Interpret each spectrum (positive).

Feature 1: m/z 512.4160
ABUNDANT [> 30 %]: 85.1013 [C6H13+]; 89.0598 [C4H9O2+]. LESS ABUNDANT [10–30 %]: 117.0910 [C6H13O2+]; 133.0860 [C6H13O3+]; 141.1638 [C10H21+]; 185.1901 [C12H25O+]; 229.2164 [C14H29O2+]; 273.2426 [C16H33O3+]. LOW ABUNDANCE [≤ 10 %]: 83.0857 [C6H11+]; 87.0442 [C4H7O2+]; 87.0805 [C5H11O+]; 97.1012; 99.1169 [C7H15+]; 103.0754; 131.1067 [C7H15O2+]; 135.1017; 147.1017; 161.1173; 175.1330 [C9H19O3+]; 177.1123 [C8H17O4+]; 221.1381; 495.3895 [C26H55O8+ loss of NH3].
Identity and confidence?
[M+NH4]+ of C26H54O8; a weak lead is Dodecylheptaglycol, CCCCCCCCCCCCOCCOCCOCCOCCOCCOCCOCCO or something close to it. Class: Organooxygen compounds. Confidence 0.51. Eluted at 647 s.

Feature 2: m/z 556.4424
ABUNDANT [> 30 %]: 85.1013 [C6H13+]; 89.0598 [C4H9O2+]. LESS ABUNDANT [10–30 %]: 117.0911 [C6H13O2+]; 131.1068 [C7H15O2+]; 133.0860 [C6H13O3+]; 229.2164 [C14H29O2+]; 273.2427 [C16H33O3+]. LOW ABUNDANCE [≤ 10 %]: 83.0857 [C6H11+]; 85.0649; 87.0442 [C4H7O2+]; 87.0806; 97.1012; 99.1169 [C7H15+]; 103.0753; 107.0703; 141.1638 [C10H21+]; 147.1017; 161.1175; 175.1331; 177.1123 [C8H17O4+]; 185.1902 [C12H25O+]; 287.2582 [C17H35O3+].
Best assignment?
[M+NH4]+ of C28H58O9; a weak lead is Octaethylene glycol monododecyl ether, CCCCCCCCCCCCOCCOCCOCCOCCOCCOCCOCCOCCO or something close to it. Class: Organooxygen compounds. Confidence 0.51. Eluted at 647 s.

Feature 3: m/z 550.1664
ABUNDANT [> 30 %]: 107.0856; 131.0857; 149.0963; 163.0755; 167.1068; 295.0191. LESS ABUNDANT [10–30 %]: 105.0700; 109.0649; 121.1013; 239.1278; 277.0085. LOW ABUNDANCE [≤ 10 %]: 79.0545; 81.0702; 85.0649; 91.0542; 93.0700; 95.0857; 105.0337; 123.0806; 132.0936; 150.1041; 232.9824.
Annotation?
By mass alone: 167.1068 C10H15O2+, 149.0963 C10H13O+, 131.0857 C10H11+, 109.0649 C7H9O+, 107.0856 C8H11+, 105.0700 C8H9+, 93.0700 C7H9+, 91.0542 C7H7+, 85.0649 C5H9O+, 81.0702 C6H9+, 79.0545 C6H7+. Formula candidates: C20H34NNaO13P+, score 0.22. Eluted at 649 s.

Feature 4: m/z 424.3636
ABUNDANT [> 30 %]: 85.1013 [C6H13+]; 89.0598. LESS ABUNDANT [10–30 %]: 83.0857 [C6H11+]; 117.0910 [C6H13O2+]; 133.0860; 141.1638 [C10H21+]; 185.1901 [C12H25O+]; 229.2164 [C14H29O2+ loss of C8H21NO4]; 273.2426; 407.3371 [C22H47O6+ loss of NH3]. LOW ABUNDANCE [≤ 10 %]: 87.0442 [C4H7O2+]; 87.0805 [C5H11O+]; 97.1013 [C7H13+]; 99.1169 [C7H15+]; 103.0754 [C5H11O2+]; 131.1067 [C7H15O2+]; 135.1016; 151.0966 [C6H15O4+]; 175.1331 [C9H19O3+]; 191.1278 [C9H19O4+]; 291.2531; 331.2845.
Annotation?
[M+NH4]+ of C22H46O6; probably Laureth-5, CCCCCCCCCCCCOCCOCCOCCOCCOCCO or a near isomer. Class: Organooxygen compounds. Confidence 0.71. Eluted at 650 s.

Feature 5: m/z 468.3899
ABUNDANT [> 30 %]: 85.1014 [C6H13+]; 89.0599; 133.0860. LESS ABUNDANT [10–30 %]: 177.1125; 283.1754 [C12H27O7+ loss of C12H27N]; 451.3636 [C24H51O7+ loss of NH3]. LOW ABUNDANCE [≤ 10 %]: 83.0858; 87.0442; 97.1013; 99.1169; 117.0911; 195.1229 [C8H19O5+]; 199.1330; 199.2057; 229.2164; 239.1488; 257.2479 [C16H33O2+].
What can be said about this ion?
Likely formula C24H50O7 ([M+NH4]+, ion C24H54NO7+). Class: Organooxygen compounds. Confidence 0.82. Eluted at 657 s.
Structure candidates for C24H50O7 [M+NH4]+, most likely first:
  Hexaethylene glycol monododecyl ether, CCCCCCCCCCCCOCCOCCOCCOCCOCCOCCO: 0.38
  CCCCCCCCCCC(C)OCCOCCOCCOCCOCCOCCO (in silico): 0.05
  not listed: 0.57

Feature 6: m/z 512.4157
ABUNDANT [> 30 %]: 89.0598 [C4H9O2+]; 133.0860 [C6H13O3+]. LESS ABUNDANT [10–30 %]: 85.1013 [C6H13+]; 177.1123 [C8H17O4+]; 327.2017 [C14H31O8+ loss of C12H27N]; 495.3895 [C26H55O8+ loss of NH3]. LOW ABUNDANCE [≤ 10 %]: 83.0857; 87.0442 [C4H7O2+]; 97.1011; 99.1170; 107.0855; 111.1169; 117.0911 [C6H13O2+]; 131.0858; 149.0962; 167.1067; 213.2218; 221.1373; 239.1484; 257.2477 [C16H33O2+]; 283.1756; 301.2741.
Annotation?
[M+NH4]+ of C26H54O8; a weak lead is Dodecylheptaglycol, CCCCCCCCCCCCOCCOCCOCCOCCOCCOCCOCCO or something close to it. Class: Organooxygen compounds. Confidence 0.70. Eluted at 658 s.
Structure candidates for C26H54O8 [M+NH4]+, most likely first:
  Dodecylheptaglycol, CCCCCCCCCCCCOCCOCCOCCOCCOCCOCCOCCO: 0.70
  not listed: 0.30

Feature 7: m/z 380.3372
ABUNDANT [> 30 %]: 89.0598; 133.0859; 195.1227 [C8H19O5+ loss of C12H27N]; 363.3107 [C20H43O5+ loss of NH3]. LESS ABUNDANT [10–30 %]: 85.1013 [C6H13+]. LOW ABUNDANCE [≤ 10 %]: 97.1012; 107.0703 [C4H11O3+]; 151.0966 [C6H15O4+]; 177.1122; 257.2477.
Annotation?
[M+NH4]+ of C20H42O5; probably 3,6,9,12-Tetraoxatetracosan-1-ol, CCCCCCCCCCCCOCCOCCOCCOCCO or a near isomer. Class: Organooxygen compounds. Confidence 0.83. Eluted at 659 s.
Structure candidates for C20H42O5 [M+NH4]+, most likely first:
  3,6,9,12-Tetraoxatetracosan-1-ol, CCCCCCCCCCCCOCCOCCOCCOCCO: 0.83
  2-[2-[2-[2-(3-methylundecoxy)ethoxy]ethoxy]ethoxy]ethanol, CCCCCCCCC(C)CCOCCOCCOCCOCCO: 0.06
  not listed: 0.11

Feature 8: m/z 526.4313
ABUNDANT [> 30 %]: 85.1013 [C6H13+]; 89.0598; 229.2164 [C14H29O2+]. LESS ABUNDANT [10–30 %]: 131.1068 [C7H15O2+]; 133.0860. LOW ABUNDANCE [≤ 10 %]: 83.0857 [C6H11+]; 87.0442 [C4H7O2+]; 87.0805; 97.1013; 99.1169 [C7H15+]; 107.0703; 117.0911 [C6H13O2+]; 141.1639 [C10H21+]; 147.1017; 175.1332; 177.1123; 185.1902 [C12H25O+]; 273.2425 [C16H33O3+]; 287.2582 [C17H35O3+]; 327.2019; 509.4047 [C27H57O8+ loss of NH3].
What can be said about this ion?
[M+NH4]+ of C27H56O8; a weak lead is CCCCCCCCCCOCCOCCOCCOCCOCCOCCOCCOC(C)C or something close to it. Class: Organooxygen compounds. Confidence 0.50. Eluted at 660 s.
Structure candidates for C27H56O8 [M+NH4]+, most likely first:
  CCCCCCCCCCOCCOCCOCCOCCOCCOCCOCCOC(C)C: 0.13
  not listed: 0.87

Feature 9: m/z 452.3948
ABUNDANT [> 30 %]: 89.0598; 103.0391 [C4H7O3+]; 107.0856 [C8H11+]; 133.0862; 149.0235; 239.1490 [C10H23O6+]; 407.3380 [C22H47O6+ loss of C2H7N]. LESS ABUNDANT [10–30 %]: 81.0700 [C6H9+]; 85.1014 [C6H13+]; 93.0700 [C7H9+]; 95.0858 [C7H11+]; 109.1011 [C8H13+]; 111.1170 [C8H15+]; 121.1013; 131.0855 [C10H11+]; 133.1013 [C10H13+]; 147.1172 [C11H15+]; 149.0960 [C10H13O+]; 154.1226 [C9H16NO+]; 156.1385 [C9H18NO+]; 167.0338; 167.1067 [C10H15O2+].
What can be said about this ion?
Likely formula C24H50O6 ([M+NH4]+, ion C24H54NO6+). Confidence 0.73. Eluted at 660 s.
Structure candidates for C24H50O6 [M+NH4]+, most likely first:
  CCCCCCCCCCCCCCOCCOCCOCCOCCOCCO: 0.33
  not listed: 0.67

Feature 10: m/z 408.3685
ABUNDANT [> 30 %]: 89.0598; 133.0861; 149.0235; 195.1228 [C8H19O5+]; 251.0473; 363.3110 [C20H43O5+ loss of C2H7N]; 408.3672 [precursor]. LESS ABUNDANT [10–30 %]: 85.1014 [C6H13+]; 147.1168 [C11H15+]; 150.0269; 229.1792. LOW ABUNDANCE [≤ 10 %]: 81.0701 [C6H9+]; 85.0652 [C5H9O+]; 95.0859 [C7H11+]; 99.0810 [C6H11O+]; 103.0392 [C4H7O3+]; 109.1015 [C8H13+]; 125.0970 [C8H13O+]; 177.1133; 263.2014; 295.2292; 390.3215.
Best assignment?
[M+NH4]+ of C22H46O5; a weak lead is 2-[2-[2-(2-tetradecoxyethoxy)ethoxy]ethoxy]ethanol, CCCCCCCCCCCCCCOCCOCCOCCOCCO or something close to it. Confidence 0.50. Eluted at 660 s.
Structure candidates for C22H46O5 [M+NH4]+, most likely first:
  2-[2-[2-(2-tetradecoxyethoxy)ethoxy]ethoxy]ethanol, CCCCCCCCCCCCCCOCCOCCOCCOCCO: 0.29
  not listed: 0.71

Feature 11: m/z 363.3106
ABUNDANT [> 30 %]: 89.0598. LESS ABUNDANT [10–30 %]: 85.1013 [C6H13+]; 133.0860; 159.1168 [C12H15+]; 195.1229 [C8H19O5+ loss of C12H24]; 251.0471. LOW ABUNDANCE [≤ 10 %]: 81.0700 [C6H9+]; 83.0858 [C6H11+]; 95.0857 [C7H11+]; 105.0699 [C8H9+]; 107.0703 [C4H11O3+]; 107.0858 [C8H11+]; 109.0649; 109.1015 [C8H13+]; 119.0857 [C9H11+]; 121.1015; 133.1013 [C10H13+]; 147.1169 [C11H15+]; 151.0965 [C6H15O4+]; 157.1014; 177.1120; 199.1485.
What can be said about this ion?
[M+H]+ of C20H42O5; a weak lead is 3,6,9,12-Tetraoxatetracosan-1-ol, CCCCCCCCCCCCOCCOCCOCCOCCO or something close to it. Class: Organooxygen compounds. Confidence 0.56. Eluted at 661 s.
Structure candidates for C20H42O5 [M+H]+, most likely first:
  3,6,9,12-Tetraoxatetracosan-1-ol, CCCCCCCCCCCCOCCOCCOCCOCCO: 0.29
  2-[2-[2-[2-(3-methylundecoxy)ethoxy]ethoxy]ethoxy]ethanol, CCCCCCCCC(C)CCOCCOCCOCCOCCO: 0.03
  not listed: 0.68

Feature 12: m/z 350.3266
ABUNDANT [> 30 %]: 85.1013 [C6H13+]; 89.0598; 151.0967 [C6H15O4+ loss of C13H29N]. LESS ABUNDANT [10–30 %]: 133.0860; 333.3007 [C19H41O4+ loss of NH3]. LOW ABUNDANCE [≤ 10 %]: 81.0701; 87.0443; 93.0700 [C7H9+]; 99.1171; 107.0704 [C4H11O3+]; 133.1011; 163.1328; 168.1380 [C10H18NO+ loss of C9H26O3]; 200.2015; 332.2378.
What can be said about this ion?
[M+NH4]+ of C19H40O4; a weak lead is 2-[2-(2-tridecoxyethoxy)ethoxy]ethanol, CCCCCCCCCCCCCOCCOCCOCCO or something close to it. Class: Organooxygen compounds. Confidence 0.56. Eluted at 661 s.
Structure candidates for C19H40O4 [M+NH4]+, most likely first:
  2-[2-(2-tridecoxyethoxy)ethoxy]ethanol, CCCCCCCCCCCCCOCCOCCOCCO: 0.56
  not listed: 0.44

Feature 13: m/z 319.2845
ABUNDANT [> 30 %]: 85.1013 [C6H13+]; 89.0599; 151.0967 [C6H15O4+ loss of C12H24]. LESS ABUNDANT [10–30 %]: 103.0755 [C5H11O2+]; 107.0857 [C8H11+]; 121.1010; 133.0862; 133.1012 [C10H13+ loss of C8H26O4]; 151.1119 [C10H15O+ loss of C8H24O3]; 163.0756. LOW ABUNDANCE [≤ 10 %]: 83.0858 [C6H11+]; 87.0805 [C5H11O+]; 95.0857 [C7H11+]; 105.0337; 109.1013 [C8H13+]; 113.0598 [C6H9O2+]; 145.1013; 159.1169; 164.0789; 175.0582; 189.0732; 301.2168.
What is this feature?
[M+H]+ of C18H38O4; a weak lead is Triethylene Glycol Monododecyl Ether, CCCCCCCCCCCCOCCOCCOCCO or something close to it. This scan alone may not settle the call. Confidence 0.51. Eluted at 662 s.

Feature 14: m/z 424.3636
ABUNDANT [> 30 %]: 89.0599; 133.0861; 239.1492 [C10H23O6+ loss of C12H27N]. LESS ABUNDANT [10–30 %]: 85.1014 [C6H13+]; 177.1127; 407.3377 [C22H47O6+ loss of NH3]. LOW ABUNDANCE [≤ 10 %]: 81.0703; 83.0858 [C6H11+]; 95.0856 [C7H11+]; 97.1011 [C7H13+]; 99.1172; 107.0706; 107.0856 [C8H11+]; 109.1016; 111.1173; 117.0915; 149.0233; 151.0972 [C6H15O4+]; 159.1176; 195.1230 [C8H19O5+]; 250.1361; 257.2474.
Identity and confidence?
[M+NH4]+ of C22H46O6; probably Laureth-5, CCCCCCCCCCCCOCCOCCOCCOCCOCCO or a near isomer. Class: Organooxygen compounds. Confidence 0.80. Eluted at 662 s.
Structure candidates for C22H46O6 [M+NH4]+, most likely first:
  Laureth-5, CCCCCCCCCCCCOCCOCCOCCOCCOCCO: 0.80
  not listed: 0.20

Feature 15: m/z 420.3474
ABUNDANT [> 30 %]: 140.1071 [C8H14NO+]; 158.1178 [C8H16NO2+]. LESS ABUNDANT [10–30 %]: 89.0598; 95.0856 [C7H11+]; 97.1013 [C7H13+]; 195.1229; 255.2321 [C16H31O2+ loss of C10H15NO]. LOW ABUNDANCE [≤ 10 %]: 81.0701; 85.1013 [C6H13+]; 109.1012; 112.1122; 122.0965; 123.0805; 133.0860; 243.2319; 377.3274.
What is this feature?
Tentatively the lipid FA 18:2 amide of tranexamic acid (C26H45NO3, [M+H]+). Confidence 0.64. Eluted at 667 s.

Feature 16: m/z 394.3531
ABUNDANT [> 30 %]: 112.0757; 130.0863. LESS ABUNDANT [10–30 %]: 89.0598; 195.1228 [C8H19O5+ loss of C13H29N]. LOW ABUNDANCE [≤ 10 %]: 84.0809; 85.1013 [C6H13+]; 95.0492; 113.0597; 133.0860; 377.3266 [C21H45O5+ loss of NH3].
What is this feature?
Best ion formula, uncertain: C21H48NO5+. Confidence 0.76. Eluted at 673 s.

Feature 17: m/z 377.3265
ABUNDANT [> 30 %]: 89.0598; 133.0860. LESS ABUNDANT [10–30 %]: 85.1014 [C6H13+]; 195.1228 [C8H19O5+ loss of C13H26]. LOW ABUNDANCE [≤ 10 %]: 81.0702 [C6H9+]; 83.0857 [C6H11+]; 93.0699 [C7H9+]; 95.0856 [C7H11+]; 97.1011 [C7H13+]; 107.0706 [C4H11O3+]; 107.0855 [C8H11+]; 109.0650 [C7H9O+]; 109.1013 [C8H13+]; 112.0762; 121.1018; 123.0803; 125.0961 [C8H13O+]; 133.1018 [C10H13+]; 151.0966 [C6H15O4+]; 177.1126; 189.1276; 217.1599.
What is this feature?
[M+H]+ of C21H44O5; a weak lead is 2-[2-[2-(2-tridecoxyethoxy)ethoxy]ethoxy]ethanol, CCCCCCCCCCCCCOCCOCCOCCOCCO or something close to it. Class: Organooxygen compounds. Confidence 0.59. Eluted at 673 s.
Structure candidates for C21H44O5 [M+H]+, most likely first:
  2-[2-[2-(2-tridecoxyethoxy)ethoxy]ethoxy]ethanol, CCCCCCCCCCCCCOCCOCCOCCOCCO: 0.59
  not listed: 0.41

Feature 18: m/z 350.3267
ABUNDANT [> 30 %]: 85.1014 [C6H13+]; 89.0599; 151.0966 [C6H15O4+ loss of C13H29N]. LESS ABUNDANT [10–30 %]: 133.0861; 333.3010 [C19H41O4+ loss of NH3]. LOW ABUNDANCE [≤ 10 %]: 83.0859; 87.0443; 97.1013; 99.1171; 103.0755; 107.0705 [C4H11O3+]; 111.1166; 271.2646; 332.2371.
Best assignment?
[M+NH4]+ of C19H40O4; a weak lead is 2-[2-(2-tridecoxyethoxy)ethoxy]ethanol, CCCCCCCCCCCCCOCCOCCOCCO or something close to it. Class: Organooxygen compounds. Confidence 0.55. Eluted at 674 s.
Structure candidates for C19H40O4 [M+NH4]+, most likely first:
  2-[2-(2-tridecoxyethoxy)ethoxy]ethanol, CCCCCCCCCCCCCOCCOCCOCCO: 0.55
  2-[2-[2-(11-methyldodecoxy)ethoxy]ethoxy]ethanol, CC(C)CCCCCCCCCCOCCOCCOCCO: 0.07
  not listed: 0.38

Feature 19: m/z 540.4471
ABUNDANT [> 30 %]: 85.1014 [C6H13+]; 89.0599. LESS ABUNDANT [10–30 %]: 87.0443 [C4H7O2+]; 91.0576; 97.1014 [C7H13+]; 117.0911 [C6H13O2+]; 131.1068 [C7H15O2+]; 133.0861; 257.2479 [C16H33O2+]; 301.2739; 418.9970. LOW ABUNDANCE [≤ 10 %]: 83.0857 [C6H11+]; 87.0808; 99.1170 [C7H15+]; 111.1169 [C8H15+]; 169.1954; 177.1125; 213.2216 [C14H29O+]; 223.0649; 225.0436; 315.2869; 523.4218 [C28H59O8+ loss of NH3].
Identity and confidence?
[M+NH4]+ of C28H58O8; a weak lead is CCCCCCCCCCCCCCOCCOCCOCCOCCOCCOCCOCCO or something close to it. Class: Organooxygen compounds. Confidence 0.52. Eluted at 676 s.
Structure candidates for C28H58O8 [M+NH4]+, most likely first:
  CCCCCCCCCCCCCCOCCOCCOCCOCCOCCOCCOCCO: 0.16
  CCCCCCCCCCCCOCC(C)OCC(C)OCCOCCOCCOCCOCCO: 0.06
  not listed: 0.78

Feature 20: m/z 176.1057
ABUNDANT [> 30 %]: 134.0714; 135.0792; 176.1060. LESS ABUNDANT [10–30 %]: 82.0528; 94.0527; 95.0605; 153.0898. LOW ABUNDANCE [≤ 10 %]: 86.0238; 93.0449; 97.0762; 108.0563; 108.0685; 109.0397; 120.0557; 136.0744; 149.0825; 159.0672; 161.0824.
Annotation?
By mass alone: 161.0824 C8H9N4+, 134.0714 C7H8N3+. Eluted at 678 s.

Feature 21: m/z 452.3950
ABUNDANT [> 30 %]: 85.1014 [C6H13+]; 89.0599; 133.0861; 239.1492 [C10H23O6+]. LESS ABUNDANT [10–30 %]: 97.1013 [C7H13+]; 301.2742. LOW ABUNDANCE [≤ 10 %]: 83.0858 [C6H11+]; 87.0442 [C4H7O2+]; 87.0807; 99.1170 [C7H15+]; 103.0755 [C5H11O2+]; 111.1170 [C8H15+]; 117.0911 [C6H13O2+]; 131.1068 [C7H15O2+]; 151.0968 [C6H15O4+]; 169.1953 [C12H25+]; 175.1333; 177.1122; 213.2215 [C14H29O+]; 257.2481; 315.2895; 435.3685 [C24H51O6+ loss of NH3].
Annotation?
[M+NH4]+ of C24H50O6; a weak lead is CCCCCCCCCCCCCCOCCOCCOCCOCCOCCO or something close to it. Class: Organooxygen compounds. Confidence 0.67. Eluted at 679 s.
Structure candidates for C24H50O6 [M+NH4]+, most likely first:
  CCCCCCCCCCCCCCOCCOCCOCCOCCOCCO: 0.67
  not listed: 0.33

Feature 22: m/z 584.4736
ABUNDANT [> 30 %]: 89.0599 [C4H9O2+]; 133.0860 [C6H13O3+]; 371.2280 [C16H35O9+]. LESS ABUNDANT [10–30 %]: 177.1124 [C8H17O4+]. LOW ABUNDANCE [≤ 10 %]: 85.1015; 87.0442 [C4H7O2+]; 221.1387; 283.1757 [C12H27O7+]; 327.2011.
What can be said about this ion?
[M+NH4]+ of C30H62O9; a weak lead is CCCCCCCCCCCCCCOCCOCCOCCOCCOCCOCCOCCOCCO or something close to it. Class: Organooxygen compounds. Confidence 0.60. Eluted at 680 s.
Structure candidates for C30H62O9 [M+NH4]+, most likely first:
  CCCCCCCCCCCCCCOCCOCCOCCOCCOCCOCCOCCOCCO: 0.60
  not listed: 0.40

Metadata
Source given for the study: environmental samples
Acquired on: Q Exactive
Study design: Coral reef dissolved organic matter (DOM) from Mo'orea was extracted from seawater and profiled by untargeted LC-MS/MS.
Setting: coral reef, Mo'orea
Material: seawater DOM (PPL extract)
Method: Q Exactive LC-MS/MS, PPL extract
Project: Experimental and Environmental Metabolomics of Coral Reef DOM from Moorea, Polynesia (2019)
